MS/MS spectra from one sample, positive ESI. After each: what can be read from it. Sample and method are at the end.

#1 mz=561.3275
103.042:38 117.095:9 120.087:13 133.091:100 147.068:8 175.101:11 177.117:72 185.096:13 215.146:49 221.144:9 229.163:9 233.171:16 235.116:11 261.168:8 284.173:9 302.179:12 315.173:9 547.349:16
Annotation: Ion formula probably C28H49O11+. This spectrum alone may not be enough to confirm it. Much of the strong signal is not assigned to this ion. Retention 4.1 min.

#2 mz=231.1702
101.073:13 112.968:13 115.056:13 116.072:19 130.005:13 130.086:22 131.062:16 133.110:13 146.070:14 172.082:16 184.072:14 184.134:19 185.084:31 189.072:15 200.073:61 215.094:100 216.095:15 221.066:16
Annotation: Ion formula probably C11H23N2O3+. A better scan would help confirm this. Much of the strong signal is not assigned to this ion. Retention 0.9 min.

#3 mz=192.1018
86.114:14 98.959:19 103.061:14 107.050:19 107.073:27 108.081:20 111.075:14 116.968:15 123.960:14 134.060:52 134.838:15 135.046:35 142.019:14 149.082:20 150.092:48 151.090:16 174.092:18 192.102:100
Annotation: Ion formula C11H14NO2+; adduct and structure open. Retention 2.6 min.

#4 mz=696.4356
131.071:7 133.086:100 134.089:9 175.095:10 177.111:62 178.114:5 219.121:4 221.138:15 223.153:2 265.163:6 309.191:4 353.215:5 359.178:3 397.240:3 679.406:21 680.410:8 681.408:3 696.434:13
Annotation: Tentatively HO-PEG15-OH, OCCOCCOCCOCCOCCOCCOCCOCCOCCOCCOCCOCCOCCOCCOCCO (C30H62O16, [M+NH4]+). Likely class: Organooxygen compounds. Retention 4.3 min.
Structure candidates for C30H62O16 [M+NH4]+, most likely first: 70% HO-PEG15-OH, OCCOCCOCCOCCOCCOCCOCCOCCOCCOCCOCCOCCOCCOCCOCCO; 30% other
Peak assignments: 131.071 C6H11O3+; 133.086 C6H13O3+; 175.095 C8H15O4+; 177.111 C8H17O4+; 219.121 C10H19O5+; 221.138 C10H21O5+; 265.163 C12H25O6+; 309.191 C14H29O7+; 679.406 C30H63O16+ loss of NH3; 696.434 C30H66NO16+ precursor

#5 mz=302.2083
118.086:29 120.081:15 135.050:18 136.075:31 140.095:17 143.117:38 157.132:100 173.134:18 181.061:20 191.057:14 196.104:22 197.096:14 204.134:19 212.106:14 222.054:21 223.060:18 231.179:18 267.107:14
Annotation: Ion formula probably C14H28N3O4+. A better scan would help confirm this. Much of the strong signal is not assigned to this ion. Retention 2.6 min.

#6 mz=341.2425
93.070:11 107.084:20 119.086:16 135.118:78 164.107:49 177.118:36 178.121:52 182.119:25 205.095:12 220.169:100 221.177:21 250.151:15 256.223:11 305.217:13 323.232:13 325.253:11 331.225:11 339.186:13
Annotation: Losses from the precursor: H2O to 323.232. Candidate ion formulas, none certain: C18H33N2O4+, score 0.86. If right, neutral C18H32N2O4, [M+H]+. Under C18H33N2O4+: assigned ions: 323.232 C18H31N2O3+, 220.169 C14H22NO+, 182.119 C10H16NO2+, 178.121 C11H16NO+, 164.107 C10H14NO+, 135.118 C10H15+, 119.086 C9H11+, 107.084 C8H11+, 93.070 C7H9+. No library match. Retention 2.8 min.

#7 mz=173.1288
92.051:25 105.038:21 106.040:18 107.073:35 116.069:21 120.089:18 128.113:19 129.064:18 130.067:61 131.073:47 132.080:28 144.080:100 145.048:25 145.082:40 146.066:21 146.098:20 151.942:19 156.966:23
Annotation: Fragments with one fitting formula: 116.069 C5H10NO2+. No confident formula. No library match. Retention 0.7 min.

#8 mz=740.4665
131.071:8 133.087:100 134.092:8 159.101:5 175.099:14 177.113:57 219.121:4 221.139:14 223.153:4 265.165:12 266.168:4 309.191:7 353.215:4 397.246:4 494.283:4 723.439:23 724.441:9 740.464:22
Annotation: Likely HO-PEG16-OH, OCCOCCOCCOCCOCCOCCOCCOCCOCCOCCOCCOCCOCCOCCOCCOCCO or a close isomer (C32H66O17, [M+NH4]+). Retention 4.5 min.
Structure candidates for C32H66O17 [M+NH4]+, most likely first: 39% HO-PEG16-OH, OCCOCCOCCOCCOCCOCCOCCOCCOCCOCCOCCOCCOCCOCCOCCOCCO; 61% other
Peak assignments: 131.071 C6H11O3+; 133.087 C6H13O3+; 159.101 C8H15O3+; 177.113 C8H17O4+; 219.121 C10H19O5+; 221.139 C10H21O5+; 265.165 C12H25O6+; 309.191 C14H29O7+; 723.439 C32H67O17+ loss of NH3; 740.464 C32H70NO17+ precursor

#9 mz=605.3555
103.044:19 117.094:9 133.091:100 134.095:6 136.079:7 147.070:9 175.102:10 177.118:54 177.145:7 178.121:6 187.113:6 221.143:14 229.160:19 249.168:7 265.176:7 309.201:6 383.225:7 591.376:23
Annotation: Ion formula probably C28H54NaO12+. This spectrum alone may not be enough to confirm it. Much of the strong signal is not assigned to this ion. Retention 4.2 min.

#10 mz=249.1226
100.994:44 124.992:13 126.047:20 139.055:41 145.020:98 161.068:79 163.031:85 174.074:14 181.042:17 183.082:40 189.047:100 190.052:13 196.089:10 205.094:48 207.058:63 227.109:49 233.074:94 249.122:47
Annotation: Ion formula probably C16H18NaO+. Another ion of the same compound would help confirm this. Much of the strong signal is not assigned to this ion. Retention 3.6 min.

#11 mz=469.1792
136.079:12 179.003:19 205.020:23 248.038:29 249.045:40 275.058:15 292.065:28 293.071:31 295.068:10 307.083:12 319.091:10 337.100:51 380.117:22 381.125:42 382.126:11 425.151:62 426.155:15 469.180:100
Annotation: Candidate ion formulas, none certain: C25H29N2O5S+, score 0.11. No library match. Retention 3.5 min.

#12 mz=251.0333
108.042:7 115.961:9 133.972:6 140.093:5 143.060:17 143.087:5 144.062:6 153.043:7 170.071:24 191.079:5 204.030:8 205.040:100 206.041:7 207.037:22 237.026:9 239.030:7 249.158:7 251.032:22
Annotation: Ion formula probably C10H8ClN4O2+. Retention 3.0 min.

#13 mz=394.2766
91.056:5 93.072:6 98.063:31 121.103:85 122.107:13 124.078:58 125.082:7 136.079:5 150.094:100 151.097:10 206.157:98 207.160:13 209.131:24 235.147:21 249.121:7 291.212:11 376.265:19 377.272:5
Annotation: Losses from the precursor: H2O to 376.265. Fragments with one fitting formula: 93.072 C7H9+. No confident formula. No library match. Retention 3.7 min.

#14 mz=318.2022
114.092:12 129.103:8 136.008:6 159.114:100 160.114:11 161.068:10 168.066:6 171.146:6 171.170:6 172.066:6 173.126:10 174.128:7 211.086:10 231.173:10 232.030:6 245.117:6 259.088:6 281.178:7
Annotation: C14H28N3O5+; most likely C14H27N3O5 as [M+H]+. No structure assigned. Retention 2.3 min.
Structure candidates for C14H27N3O5 [M+H]+, most likely first: 5% Ser-Val-Leu, CC(C)CC(NC(=O)C(NC(=O)C(N)CO)C(C)C)C(=O)O; 4% Val-Ser-Ile, CCC(C)C(NC(=O)C(CO)NC(=O)C(N)C(C)C)C(=O)O; 4% Ser-Val-Ile, CCC(C)C(NC(=O)C(NC(=O)C(N)CO)C(C)C)C(=O)O; 87% other
Peak assignments: 114.092 C6H12NO+; 129.103 C6H13N2O+ loss of C8H15NO4; 159.114 C7H15N2O2+ loss of C7H13NO3; 168.066 C8H10NO3+ loss of C6H18N2O2; 174.128 C12H16N+ loss of C2H12N2O5

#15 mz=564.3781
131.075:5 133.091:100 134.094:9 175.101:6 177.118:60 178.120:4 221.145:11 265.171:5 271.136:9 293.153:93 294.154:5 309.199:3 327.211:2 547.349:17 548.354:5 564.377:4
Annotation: Ion formula probably C28H54NO10+. This spectrum alone may not be enough to confirm it. Much of the strong signal is not assigned to this ion. Retention 4.0 min.

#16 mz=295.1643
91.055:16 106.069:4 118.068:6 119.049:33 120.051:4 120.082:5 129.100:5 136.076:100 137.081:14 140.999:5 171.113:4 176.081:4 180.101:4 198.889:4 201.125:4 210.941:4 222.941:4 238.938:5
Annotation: Likely H-Tyr-Leu-OH, CC(C)CC(NC(=O)C(N)Cc1ccc(O)cc1)C(=O)O or a close isomer (C15H22N2O4, [M+H]+). Likely class: Carboxylic acids and derivatives. Retention 2.4 min.
Structure candidates for C15H22N2O4 [M+H]+, most likely first: 38% H-Tyr-Leu-OH, CC(C)CC(NC(=O)C(N)Cc1ccc(O)cc1)C(=O)O; 9% H-Tyr-Ile-OH, CCC(C)C(NC(=O)C(N)Cc1ccc(O)cc1)C(=O)O; 53% other
Peak assignments: 91.055 C7H7+; 119.049 C8H7O+ loss of C7H16N2O3; 120.082 C8H10N+ loss of C7H13NO4; 136.076 C8H10NO+ loss of C7H13NO3

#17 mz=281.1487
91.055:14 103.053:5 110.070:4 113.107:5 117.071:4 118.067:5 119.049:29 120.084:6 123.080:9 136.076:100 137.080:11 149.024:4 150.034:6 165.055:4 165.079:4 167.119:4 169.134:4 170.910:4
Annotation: Tentatively Tyrosyl-Valine, CC(C)C(NC(=O)C(N)Cc1ccc(O)cc1)C(=O)O or a related isomer (C14H20N2O4, [M+H]+). Likely class: Carboxylic acids and derivatives. Retention 0.7 min.
Structure candidates for C14H20N2O4 [M+H]+, most likely first: 51% Tyrosyl-Valine, CC(C)C(NC(=O)C(N)Cc1ccc(O)cc1)C(=O)O; 4% Val-Tyr, CC(C)C(N)C(=O)NC(Cc1ccc(O)cc1)C(=O)O; 45% other
Peak assignments: 91.055 C7H7+ loss of C7H14N2O4; 103.053 C8H7+ loss of C6H14N2O4; 113.107 C6H13N2+ loss of C8H8O4; 119.049 C8H7O+ loss of C6H14N2O3; 123.080 C8H11O+ loss of C6H10N2O3; 136.076 C8H10NO+ loss of C6H11NO3; 165.055 C9H9O3+ loss of C5H12N2O; 167.119 C9H15N2O+ loss of C5H6O3

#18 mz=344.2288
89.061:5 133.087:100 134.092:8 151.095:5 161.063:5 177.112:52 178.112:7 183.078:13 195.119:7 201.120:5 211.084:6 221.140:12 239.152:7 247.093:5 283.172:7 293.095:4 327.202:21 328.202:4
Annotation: Tentatively heptaethylene glycol, OCCOCCOCCOCCOCCOCCOCCO (C14H30O8, [M+NH4]+). A better scan would help confirm this. Retention 2.9 min.
Structure candidates for C14H30O8 [M+NH4]+, most likely first: 54% heptaethylene glycol, OCCOCCOCCOCCOCCOCCOCCO; 46% other
Peak assignments: 89.061 C4H9O2+; 133.087 C6H13O3+; 151.095 C6H15O4+ loss of C8H19NO4; 177.112 C8H17O4+ loss of C6H17NO4; 283.172 C12H27O7+ loss of C2H7NO; 327.202 C14H31O8+ loss of NH3

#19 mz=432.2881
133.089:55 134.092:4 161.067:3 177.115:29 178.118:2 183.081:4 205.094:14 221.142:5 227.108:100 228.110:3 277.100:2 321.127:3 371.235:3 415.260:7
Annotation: Candidate ion formulas, none certain: C21H42N3O4S+, score 0.60. If right, neutral C21H41N3O4S, [M+H]+. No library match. Retention 3.4 min.

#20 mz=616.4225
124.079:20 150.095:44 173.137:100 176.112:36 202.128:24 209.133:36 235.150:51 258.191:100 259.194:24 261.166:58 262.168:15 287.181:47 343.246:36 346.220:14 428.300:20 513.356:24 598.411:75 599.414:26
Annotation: Losses from the precursor: H2O to 598.411. Candidate ion formulas, none certain: C31H63NNaO7S+, score 0.15. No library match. Retention 4.0 min.

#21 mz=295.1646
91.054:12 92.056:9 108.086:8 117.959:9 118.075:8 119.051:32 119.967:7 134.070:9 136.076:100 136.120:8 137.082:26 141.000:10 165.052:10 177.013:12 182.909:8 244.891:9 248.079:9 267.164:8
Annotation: C15H23N2O4+; most likely C15H22N2O4 as [M+H]+. No structure assigned. Likely class: Carboxylic acids and derivatives. Retention 1.7 min.
Peak assignments: 91.054 C7H7+; 119.051 C8H7O+ loss of C7H16N2O3; 136.076 C8H10NO+ loss of C7H13NO3

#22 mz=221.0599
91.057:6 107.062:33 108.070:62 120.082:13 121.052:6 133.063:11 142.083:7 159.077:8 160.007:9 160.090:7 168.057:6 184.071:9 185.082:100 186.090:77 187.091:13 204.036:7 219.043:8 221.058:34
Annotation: C10H10ClN4+; most likely C10H9ClN4 as [M+H]+. No structure assigned. A better scan would help confirm this. Retention 0.8 min.
Structure candidates for C10H9ClN4 [M+H]+, most likely first: 23% 4-N-(6-chloropyridazin-3-yl)benzene-1,4-diamine, Nc1ccc(Nc2ccc(Cl)nn2)cc1; 3% 4-N-(5-chloropyrimidin-2-yl)benzene-1,4-diamine, Nc1ccc(Nc2ncc(Cl)cn2)cc1; 3% Nc1ccc(Nc2nccc(Cl)n2)cc1 (in silico); 71% other
Peak assignments: 107.062 C6H7N2+ loss of C4H3ClN2; 120.082 C8H10N+ loss of C2ClN3; 185.082 C10H9N4+ loss of HCl; 221.058 C10H10ClN4+ precursor

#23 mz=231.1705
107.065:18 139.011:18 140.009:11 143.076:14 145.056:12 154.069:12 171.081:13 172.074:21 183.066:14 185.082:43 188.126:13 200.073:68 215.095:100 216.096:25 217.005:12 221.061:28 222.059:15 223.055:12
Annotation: Ion formula probably C11H23N2O3+. A better scan would help confirm this. Much of the strong signal is not assigned to this ion. Retention 0.8 min.

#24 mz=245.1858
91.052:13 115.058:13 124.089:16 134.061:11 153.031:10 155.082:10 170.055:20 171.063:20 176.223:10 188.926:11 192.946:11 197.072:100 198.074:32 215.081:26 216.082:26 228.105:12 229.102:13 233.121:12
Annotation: Ion formula probably C12H25N2O3+. A better scan would help confirm this. Much of the strong signal is not assigned to this ion. Retention 2.6 min.

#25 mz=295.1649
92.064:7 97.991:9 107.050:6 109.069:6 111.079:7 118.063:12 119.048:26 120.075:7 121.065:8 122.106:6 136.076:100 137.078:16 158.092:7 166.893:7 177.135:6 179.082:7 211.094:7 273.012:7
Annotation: C15H23N2O4+; most likely C15H22N2O4 as [M+H]+. No structure assigned. Likely class: Carboxylic acids and derivatives. Retention 1.7 min.
Peak assignments: 107.050 C7H7O+ loss of C8H16N2O3; 111.079 C7H11O+ loss of C8H12N2O3; 118.063 C8H8N+ loss of C7H15NO4; 119.048 C8H7O+ loss of C7H16N2O3; 121.065 C8H9O+ loss of C7H14N2O3; 136.076 C8H10NO+ loss of C7H13NO3; 179.082 C9H11N2O2+ loss of C6H12O2

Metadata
Species: Homo sapiens
Mass spectrometer: maXis
Study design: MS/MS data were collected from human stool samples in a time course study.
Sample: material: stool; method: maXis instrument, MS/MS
Dataset: Human Stool Study from Human Stool
Keywords: Human, Time Course, Stool
Repository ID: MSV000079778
